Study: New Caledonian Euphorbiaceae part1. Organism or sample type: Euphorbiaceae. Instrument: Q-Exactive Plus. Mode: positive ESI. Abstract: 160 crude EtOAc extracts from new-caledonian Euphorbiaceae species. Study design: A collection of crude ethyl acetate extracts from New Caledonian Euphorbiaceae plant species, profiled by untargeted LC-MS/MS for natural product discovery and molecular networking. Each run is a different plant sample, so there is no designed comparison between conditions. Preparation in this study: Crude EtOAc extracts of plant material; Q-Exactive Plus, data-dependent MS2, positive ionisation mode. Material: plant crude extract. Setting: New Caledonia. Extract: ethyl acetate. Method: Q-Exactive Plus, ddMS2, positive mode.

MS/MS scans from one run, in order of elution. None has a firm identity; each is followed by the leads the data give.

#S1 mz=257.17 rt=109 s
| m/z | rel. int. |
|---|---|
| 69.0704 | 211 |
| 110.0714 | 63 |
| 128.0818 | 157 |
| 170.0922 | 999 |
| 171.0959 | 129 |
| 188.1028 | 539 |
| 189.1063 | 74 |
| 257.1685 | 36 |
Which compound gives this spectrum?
By mass alone: 170.0922 C7H12N3O2+, 69.0704 C5H9+. No formula scored well. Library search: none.

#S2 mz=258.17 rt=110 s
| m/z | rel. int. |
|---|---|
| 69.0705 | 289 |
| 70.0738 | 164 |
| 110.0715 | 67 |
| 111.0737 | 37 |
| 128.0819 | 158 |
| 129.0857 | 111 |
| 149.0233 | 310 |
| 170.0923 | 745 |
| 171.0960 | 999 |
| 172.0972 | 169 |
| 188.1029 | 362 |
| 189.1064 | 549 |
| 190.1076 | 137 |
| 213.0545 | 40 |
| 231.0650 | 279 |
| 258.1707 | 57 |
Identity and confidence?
By mass alone: 110.0715 C5H8N3+, 69.0705 C5H9+. No formula scored well. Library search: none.

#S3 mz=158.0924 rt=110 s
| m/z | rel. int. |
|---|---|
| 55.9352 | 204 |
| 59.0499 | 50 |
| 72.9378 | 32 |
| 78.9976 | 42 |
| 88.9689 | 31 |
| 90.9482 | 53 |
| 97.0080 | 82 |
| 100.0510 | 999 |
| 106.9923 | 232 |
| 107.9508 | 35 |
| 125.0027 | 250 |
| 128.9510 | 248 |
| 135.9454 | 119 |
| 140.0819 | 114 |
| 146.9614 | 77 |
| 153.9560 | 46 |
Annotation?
By mass alone: 140.0819 C6H10N3O+, 100.0510 C3H6N3O+. No formula scored well. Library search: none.

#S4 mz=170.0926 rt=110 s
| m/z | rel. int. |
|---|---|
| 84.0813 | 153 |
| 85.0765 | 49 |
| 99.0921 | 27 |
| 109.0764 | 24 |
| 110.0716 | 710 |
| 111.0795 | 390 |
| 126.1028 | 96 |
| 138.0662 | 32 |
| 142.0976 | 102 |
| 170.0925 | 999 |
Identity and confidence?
By mass alone: 142.0976 C6H12N3O+, 126.1028 C6H12N3+, 110.0716 C5H8N3+, 85.0765 C4H9N2+, 84.0813 C5H10N+. Often a marker: 110.0716 (histidine immonium), 84.0813 (lysine or pipecolate immonium); isomers are possible. No formula scored well. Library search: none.

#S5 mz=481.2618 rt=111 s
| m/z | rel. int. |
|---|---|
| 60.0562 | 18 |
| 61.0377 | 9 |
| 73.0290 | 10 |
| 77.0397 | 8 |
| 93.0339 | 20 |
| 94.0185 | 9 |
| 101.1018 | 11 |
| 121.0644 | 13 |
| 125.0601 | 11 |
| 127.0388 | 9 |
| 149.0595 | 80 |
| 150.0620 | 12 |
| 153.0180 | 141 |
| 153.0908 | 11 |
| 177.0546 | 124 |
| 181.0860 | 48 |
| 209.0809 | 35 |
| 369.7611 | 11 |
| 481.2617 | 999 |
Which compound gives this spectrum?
By mass alone: 127.0388 C6H7O3+, 125.0601 C7H9O2+, 93.0339 C6H5O+, 73.0290 C3H5O2+. No formula scored well. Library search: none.

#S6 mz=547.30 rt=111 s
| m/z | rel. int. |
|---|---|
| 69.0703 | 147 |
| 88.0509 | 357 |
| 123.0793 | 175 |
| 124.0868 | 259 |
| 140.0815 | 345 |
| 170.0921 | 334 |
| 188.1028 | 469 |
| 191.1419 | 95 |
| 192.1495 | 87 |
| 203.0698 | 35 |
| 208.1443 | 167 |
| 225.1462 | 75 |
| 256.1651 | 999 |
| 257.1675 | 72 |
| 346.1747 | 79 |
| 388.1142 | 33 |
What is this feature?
By mass alone: 170.0921 C7H12N3O2+, 140.0815 C6H10N3O+, 124.0868 C6H10N3+, 69.0703 C5H9+. No formula scored well. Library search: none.

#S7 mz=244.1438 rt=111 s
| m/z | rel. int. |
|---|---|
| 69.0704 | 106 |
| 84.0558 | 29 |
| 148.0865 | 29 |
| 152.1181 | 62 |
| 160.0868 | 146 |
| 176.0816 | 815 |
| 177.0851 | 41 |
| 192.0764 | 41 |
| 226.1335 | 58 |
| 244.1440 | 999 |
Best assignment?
By mass alone: 160.0868 C9H10N3+, 152.1181 C8H14N3+, 69.0704 C5H9+. No formula scored well. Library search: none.

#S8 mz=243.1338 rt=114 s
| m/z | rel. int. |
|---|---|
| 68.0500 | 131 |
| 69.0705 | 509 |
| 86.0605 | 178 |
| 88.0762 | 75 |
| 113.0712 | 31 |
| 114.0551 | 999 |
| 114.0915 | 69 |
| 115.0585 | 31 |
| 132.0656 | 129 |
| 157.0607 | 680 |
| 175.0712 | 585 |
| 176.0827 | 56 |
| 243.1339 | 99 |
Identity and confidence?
By mass alone: 157.0607 C6H9N2O3+, 132.0656 C5H10NO3+, 114.0915 C6H12NO+, 114.0551 C5H8NO2+, 88.0762 C4H10NO+, 86.0605 C4H8NO+, 69.0705 C5H9+, 68.0500 C4H6N+. No formula scored well. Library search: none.

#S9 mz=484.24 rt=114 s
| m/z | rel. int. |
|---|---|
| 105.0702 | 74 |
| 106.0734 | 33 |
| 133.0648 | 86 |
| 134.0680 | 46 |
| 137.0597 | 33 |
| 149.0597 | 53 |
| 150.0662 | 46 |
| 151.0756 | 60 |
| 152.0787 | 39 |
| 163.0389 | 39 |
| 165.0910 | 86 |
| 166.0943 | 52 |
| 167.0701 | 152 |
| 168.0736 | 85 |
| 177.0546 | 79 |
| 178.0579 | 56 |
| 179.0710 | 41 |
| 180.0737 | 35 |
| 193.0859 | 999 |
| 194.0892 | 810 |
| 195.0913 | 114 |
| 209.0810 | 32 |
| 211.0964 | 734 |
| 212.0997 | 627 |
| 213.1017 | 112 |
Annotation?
By mass alone: 151.0756 C9H11O2+, 105.0702 C8H9+. No formula scored well. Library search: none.

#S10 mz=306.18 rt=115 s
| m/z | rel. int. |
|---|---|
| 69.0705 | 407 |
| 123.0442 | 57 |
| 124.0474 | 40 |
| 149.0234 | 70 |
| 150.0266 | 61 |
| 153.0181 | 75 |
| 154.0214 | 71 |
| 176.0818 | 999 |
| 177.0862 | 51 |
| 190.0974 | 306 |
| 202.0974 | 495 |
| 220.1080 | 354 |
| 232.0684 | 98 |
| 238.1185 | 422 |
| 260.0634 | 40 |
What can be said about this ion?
By mass alone: 123.0442 C7H7O2+. No formula scored well. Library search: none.

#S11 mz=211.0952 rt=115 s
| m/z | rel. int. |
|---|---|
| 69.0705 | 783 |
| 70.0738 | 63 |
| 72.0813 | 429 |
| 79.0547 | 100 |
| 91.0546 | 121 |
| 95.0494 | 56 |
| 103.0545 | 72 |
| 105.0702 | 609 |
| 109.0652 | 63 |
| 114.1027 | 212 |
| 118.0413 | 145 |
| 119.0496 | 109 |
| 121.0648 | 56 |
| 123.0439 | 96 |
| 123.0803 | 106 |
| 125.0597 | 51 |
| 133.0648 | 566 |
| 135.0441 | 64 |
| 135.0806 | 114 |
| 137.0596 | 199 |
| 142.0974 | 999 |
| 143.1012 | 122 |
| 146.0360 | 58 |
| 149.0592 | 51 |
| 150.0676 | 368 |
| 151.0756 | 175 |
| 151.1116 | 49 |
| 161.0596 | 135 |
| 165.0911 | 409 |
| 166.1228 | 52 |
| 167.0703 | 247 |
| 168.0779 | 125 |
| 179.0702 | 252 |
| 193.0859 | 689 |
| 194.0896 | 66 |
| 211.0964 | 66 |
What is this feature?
By mass alone: 151.0756 C9H11O2+, 142.0974 C6H12N3O+, 135.0806 C9H11O+, 125.0597 C7H9O2+, 123.0803 C8H11O+, 123.0439 C7H7O2+, 121.0648 C8H9O+, 114.1027 C5H12N3+, 109.0652 C7H9O+, 105.0702 C8H9+, 103.0545 C8H7+, 95.0494 C6H7O+, 91.0546 C7H7+, 79.0547 C6H7+, 72.0813 C4H10N+, 69.0705 C5H9+. No formula scored well. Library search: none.

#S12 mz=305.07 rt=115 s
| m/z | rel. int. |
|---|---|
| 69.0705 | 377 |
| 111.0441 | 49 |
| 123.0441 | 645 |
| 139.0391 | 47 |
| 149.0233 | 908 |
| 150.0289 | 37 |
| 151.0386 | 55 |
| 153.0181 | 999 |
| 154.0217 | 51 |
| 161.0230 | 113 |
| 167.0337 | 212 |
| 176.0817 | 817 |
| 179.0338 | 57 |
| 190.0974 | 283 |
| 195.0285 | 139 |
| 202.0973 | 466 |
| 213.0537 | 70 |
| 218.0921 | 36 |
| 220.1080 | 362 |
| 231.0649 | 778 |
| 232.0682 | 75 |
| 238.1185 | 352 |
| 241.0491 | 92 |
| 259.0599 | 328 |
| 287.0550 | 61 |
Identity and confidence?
By mass alone: 151.0386 C8H7O3+, 123.0441 C7H7O2+, 69.0705 C5H9+. No formula scored well. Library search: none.

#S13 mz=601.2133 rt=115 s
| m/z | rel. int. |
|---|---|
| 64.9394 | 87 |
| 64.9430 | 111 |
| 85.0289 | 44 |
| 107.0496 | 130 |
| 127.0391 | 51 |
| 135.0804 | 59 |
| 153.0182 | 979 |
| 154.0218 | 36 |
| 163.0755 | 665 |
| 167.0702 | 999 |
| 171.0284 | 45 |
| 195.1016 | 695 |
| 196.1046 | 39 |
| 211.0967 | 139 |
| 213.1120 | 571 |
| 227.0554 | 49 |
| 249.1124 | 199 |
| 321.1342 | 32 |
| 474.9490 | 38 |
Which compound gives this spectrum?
By mass alone: 135.0804 C9H11O+, 127.0391 C6H7O3+, 107.0496 C7H7O+. No formula scored well. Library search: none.

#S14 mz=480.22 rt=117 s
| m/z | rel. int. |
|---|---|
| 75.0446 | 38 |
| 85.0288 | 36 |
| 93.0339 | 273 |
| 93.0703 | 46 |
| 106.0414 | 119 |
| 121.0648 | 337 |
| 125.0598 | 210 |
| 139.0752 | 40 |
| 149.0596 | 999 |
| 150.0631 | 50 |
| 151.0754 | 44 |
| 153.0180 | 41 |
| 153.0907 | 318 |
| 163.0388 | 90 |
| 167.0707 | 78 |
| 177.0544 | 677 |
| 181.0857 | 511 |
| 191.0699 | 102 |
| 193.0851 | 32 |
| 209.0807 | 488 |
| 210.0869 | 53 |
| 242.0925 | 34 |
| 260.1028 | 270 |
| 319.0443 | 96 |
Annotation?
By mass alone: 167.0707 C9H11O3+, 125.0598 C7H9O2+, 121.0648 C8H9O+, 93.0339 C6H5O+. No formula scored well. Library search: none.

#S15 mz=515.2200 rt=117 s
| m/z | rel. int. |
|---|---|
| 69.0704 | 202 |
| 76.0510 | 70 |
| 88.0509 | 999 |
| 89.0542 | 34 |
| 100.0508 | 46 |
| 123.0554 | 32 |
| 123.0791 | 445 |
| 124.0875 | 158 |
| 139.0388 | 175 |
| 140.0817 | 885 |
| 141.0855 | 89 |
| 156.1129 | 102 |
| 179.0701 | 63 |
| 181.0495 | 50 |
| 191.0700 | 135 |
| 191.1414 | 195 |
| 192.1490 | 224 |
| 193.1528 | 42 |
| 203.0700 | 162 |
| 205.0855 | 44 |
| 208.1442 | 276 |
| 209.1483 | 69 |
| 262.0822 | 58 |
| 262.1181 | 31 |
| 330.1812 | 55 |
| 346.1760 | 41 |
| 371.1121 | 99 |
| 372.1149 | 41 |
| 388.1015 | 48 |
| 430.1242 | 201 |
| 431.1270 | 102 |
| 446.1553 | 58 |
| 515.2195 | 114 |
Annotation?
By mass alone: 156.1129 C7H14N3O+, 140.0817 C6H10N3O+, 139.0388 C7H7O3+, 124.0875 C6H10N3+, 69.0704 C5H9+. No formula scored well. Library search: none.

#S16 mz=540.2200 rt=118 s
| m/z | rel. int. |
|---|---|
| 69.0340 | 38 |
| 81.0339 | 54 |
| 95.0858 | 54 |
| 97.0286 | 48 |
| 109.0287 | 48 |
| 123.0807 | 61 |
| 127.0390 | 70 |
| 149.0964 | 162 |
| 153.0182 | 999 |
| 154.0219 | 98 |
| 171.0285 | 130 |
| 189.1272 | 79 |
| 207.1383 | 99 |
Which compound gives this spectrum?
By mass alone: 149.0964 C10H13O+, 127.0390 C6H7O3+, 123.0807 C8H11O+, 95.0858 C7H11+, 81.0339 C5H5O+. No formula scored well. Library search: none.
